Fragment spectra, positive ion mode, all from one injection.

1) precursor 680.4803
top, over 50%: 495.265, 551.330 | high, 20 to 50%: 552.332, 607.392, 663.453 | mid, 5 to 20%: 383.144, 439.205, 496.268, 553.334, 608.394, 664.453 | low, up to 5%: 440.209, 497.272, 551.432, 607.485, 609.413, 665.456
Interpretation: Likely Tris(2,4-di-tert-butylphenyl)phosphate, CC(C)(C)c1ccc(OP(=O)(Oc2ccc(C(C)(C)C)cc2C(C)(C)C)Oc2ccc(C(C)(C)C)cc2C(C)(C)C)c(C(C)(C)C)c1 (C42H63O4P, [M+NH4]+). Class: Organic phosphoric acids and derivatives. Confidence 0.84. It comes off at 11.2 min.
Ranked candidates for C42H63O4P [M+NH4]+: Tris(2,4-di-tert-butylphenyl)phosphate, CC(C)(C)c1ccc(OP(=O)(Oc2ccc(C(C)(C)C)cc2C(C)(C)C)Oc2ccc(C(C)(C)C)cc2C(C)(C)C)c(C(C)(C)C)c1: 0.84 | something else: 0.16
Assigned peaks: 383.144: C22H24O4P+ | 439.205: C26H32O4P+ | 495.265: C30H40O4P+ | 551.330: C34H48O4P+ | 607.392: C38H56O4P+ (loss of C4H11N) | 663.453: C42H64O4P+ (loss of NH3) | 664.453: C41H63NO4P+ (loss of CH4)

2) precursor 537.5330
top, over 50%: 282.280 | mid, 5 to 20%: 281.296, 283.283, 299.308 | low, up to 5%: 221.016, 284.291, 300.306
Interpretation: Tentatively N-[2-(hexadecanoylamino)ethyl]hexadecanamide, CCCCCCCCCCCCCCCC(=O)NCCNC(=O)CCCCCCCCCCCCCCC or a related isomer (C34H68N2O2, [M+H]+). Class: Fatty Acyls. Confidence 0.68. It comes off at 11.3 min.
Ranked candidates for C34H68N2O2 [M+H]+: N-[2-(hexadecanoylamino)ethyl]hexadecanamide, CCCCCCCCCCCCCCCC(=O)NCCNC(=O)CCCCCCCCCCCCCCC: 0.68 | something else: 0.32
Assigned peaks: 281.296: C18H37N2+ | 282.280: C18H36NO+ | 299.308: C18H39N2O+

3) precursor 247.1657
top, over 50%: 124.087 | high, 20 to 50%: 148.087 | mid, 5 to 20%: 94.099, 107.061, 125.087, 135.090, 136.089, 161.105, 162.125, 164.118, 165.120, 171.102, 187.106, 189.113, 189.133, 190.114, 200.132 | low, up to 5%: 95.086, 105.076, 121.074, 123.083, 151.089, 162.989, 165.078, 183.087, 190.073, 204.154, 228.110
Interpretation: Ion formula probably C11H23N2O4+. Some main peaks are unassigned, so the spectrum may be mixed. It comes off at 12.2 min.

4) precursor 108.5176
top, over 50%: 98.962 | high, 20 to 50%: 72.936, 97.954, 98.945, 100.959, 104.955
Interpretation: Likely inorganic or metal-containing ion. Confidence 0.80. It comes off at 12.2 min.

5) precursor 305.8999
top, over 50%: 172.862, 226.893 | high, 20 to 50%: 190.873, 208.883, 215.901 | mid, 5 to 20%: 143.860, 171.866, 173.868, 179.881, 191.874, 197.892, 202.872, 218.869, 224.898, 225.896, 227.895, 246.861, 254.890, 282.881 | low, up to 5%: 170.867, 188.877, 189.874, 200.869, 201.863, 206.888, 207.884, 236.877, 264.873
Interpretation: Likely inorganic or metal-containing ion. Confidence 0.80. It comes off at 12.4 min.

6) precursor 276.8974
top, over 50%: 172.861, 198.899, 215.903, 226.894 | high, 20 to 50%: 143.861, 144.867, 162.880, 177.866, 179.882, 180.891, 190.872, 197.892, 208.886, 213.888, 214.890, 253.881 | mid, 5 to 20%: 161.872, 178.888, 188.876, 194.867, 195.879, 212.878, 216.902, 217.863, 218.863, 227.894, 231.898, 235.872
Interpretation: Likely inorganic or metal-containing ion. Confidence 0.80. It comes off at 12.4 min.

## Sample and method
Organism: Homo sapiens
MS platform: maXis
Study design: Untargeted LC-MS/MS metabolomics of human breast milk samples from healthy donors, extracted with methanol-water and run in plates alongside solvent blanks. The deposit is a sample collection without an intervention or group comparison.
Extract: methanol-water (4:1)
Method: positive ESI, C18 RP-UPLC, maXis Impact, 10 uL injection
Material: breast milk
Clinical group: healthy
